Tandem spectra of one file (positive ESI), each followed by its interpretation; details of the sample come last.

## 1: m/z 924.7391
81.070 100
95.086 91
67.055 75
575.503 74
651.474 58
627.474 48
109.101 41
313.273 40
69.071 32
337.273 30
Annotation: Ion formula probably C56H100NaO8+. tR 707 s.

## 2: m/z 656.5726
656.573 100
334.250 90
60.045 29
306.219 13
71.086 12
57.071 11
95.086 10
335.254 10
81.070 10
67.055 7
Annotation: Low-mass fragments fit 95.086 C7H11+, 81.070 C6H9+, 71.086 C5H11+, 67.055 C5H7+, 60.045 C2H6NO+, 57.071 C4H9+. Formula: undetermined. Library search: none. tR 705 s.

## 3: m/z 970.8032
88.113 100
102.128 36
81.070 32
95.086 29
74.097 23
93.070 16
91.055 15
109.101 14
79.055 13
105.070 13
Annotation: Low-mass fragments fit 109.101 C8H13+, 105.070 C8H9+, 102.128 C6H16N+, 95.086 C7H11+, 93.070 C7H9+, 91.055 C7H7+, 88.113 C5H14N+, 81.070 C6H9+, 79.055 C6H7+, 74.097 C4H12N+. Formula: undetermined. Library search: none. tR 705 s.

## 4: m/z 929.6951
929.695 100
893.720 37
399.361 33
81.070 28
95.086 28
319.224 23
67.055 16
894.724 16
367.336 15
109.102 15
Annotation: Mass differences fit HCl to 893.720. Low-mass fragments fit 109.102 C8H13+, 95.086 C7H11+, 81.070 C6H9+, 67.055 C5H7+. Formula: undetermined. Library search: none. tR 706 s.

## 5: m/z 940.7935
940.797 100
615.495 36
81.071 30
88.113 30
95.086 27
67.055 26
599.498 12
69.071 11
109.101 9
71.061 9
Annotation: Ion formula probably C57H107NNaO7+. Another ion of the same compound would help confirm this. tR 706 s.
Peak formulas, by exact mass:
  67.055 C5H7+
  69.071 C5H9+
  81.071 C6H9+
  88.113 C5H14N+
  95.086 C7H11+
  109.101 C8H13+
  599.498 C37H68NaO4+
  615.495 C37H68NaO5+
  940.797 precursor

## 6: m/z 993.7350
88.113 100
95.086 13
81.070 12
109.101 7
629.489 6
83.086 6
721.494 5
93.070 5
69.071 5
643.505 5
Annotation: Low-mass fragments fit 109.101 C8H13+, 95.086 C7H11+, 93.070 C7H9+, 88.113 C5H14N+, 83.086 C6H11+, 81.070 C6H9+. Formula: undetermined. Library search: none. tR 705 s.

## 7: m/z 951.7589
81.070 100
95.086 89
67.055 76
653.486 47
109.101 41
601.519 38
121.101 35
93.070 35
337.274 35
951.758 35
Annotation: Low-mass fragments fit 121.101 C9H13+, 109.101 C8H13+, 95.086 C7H11+, 93.070 C7H9+, 81.070 C6H9+, 67.055 C5H7+. Formula: undetermined. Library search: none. tR 706 s.

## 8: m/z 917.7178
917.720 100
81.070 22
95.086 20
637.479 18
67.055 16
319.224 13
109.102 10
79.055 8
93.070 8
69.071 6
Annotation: Ion formula probably C57H98NaO7+. tR 706 s.
Peak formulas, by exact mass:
  67.055 C5H7+
  69.071 C5H9+
  79.055 C6H7+
  81.070 C6H9+
  93.070 C7H9+
  95.086 C7H11+
  109.102 C8H13+
  319.224 C18H32NaO3+
  637.479 C39H66NaO5+
  917.720 precursor

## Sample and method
Organism or sample type: Homo sapiens
Study design: Plasma lipidomics to find lipid biomarkers for non-invasive diagnosis of malignant brain gliomas versus healthy controls. Untargeted LC-MS discovery cohort was analysed, with pooled plasma QC samples run throughout.
Extract: chloroform/methanol (2:1)
Material: plasma
Data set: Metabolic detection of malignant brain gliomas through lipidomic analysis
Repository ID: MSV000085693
